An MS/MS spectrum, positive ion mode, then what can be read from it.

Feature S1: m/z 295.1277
x=276.9735 y=7 / x=258.9605 y=35 / x=233.9689 y=13 / x=232.0935 y=8 [C13H14NO3+ loss of CH5NO2] / x=186.0909 y=12 [C12H12NO+ loss of C2H7NO4] / x=178.0175 y=7 / x=166.0860 y=12 [C9H12NO2+ loss of C5H7NO3] / x=131.0482 y=6 [C9H7O+ loss of C5H12N2O4] / x=121.0845 y=10 / x=120.0798 y=100 [C8H10N+ loss of C6H9NO5] / x=107.0478 y=10 [C7H7O+ loss of C7H12N2O4] / x=103.0541 y=7 [C8H7+ loss of C6H12N2O5] / x=85.0292 y=20 [C4H5O2+] / x=84.0444 y=17 [C4H6NO+]
Assignment: [M+H]+ of C14H18N2O5; best candidate, uncertain: Glutamylphenylalanine, NC(CCC(=O)NC(Cc1ccccc1)C(=O)O)C(=O)O. Class: Carboxylic acids and derivatives. Estimated probability 0.58. Retention 79 s.
Structure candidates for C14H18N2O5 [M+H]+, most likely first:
Glutamylphenylalanine, NC(CCC(=O)NC(Cc1ccccc1)C(=O)O)C(=O)O, p=58%
other, p=42%

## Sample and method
Source: Homo sapiens
Mass spectrometer: impact
Method: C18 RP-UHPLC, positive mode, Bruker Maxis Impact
Material: Urine
Clinical group: type 1 diabetes
Dataset: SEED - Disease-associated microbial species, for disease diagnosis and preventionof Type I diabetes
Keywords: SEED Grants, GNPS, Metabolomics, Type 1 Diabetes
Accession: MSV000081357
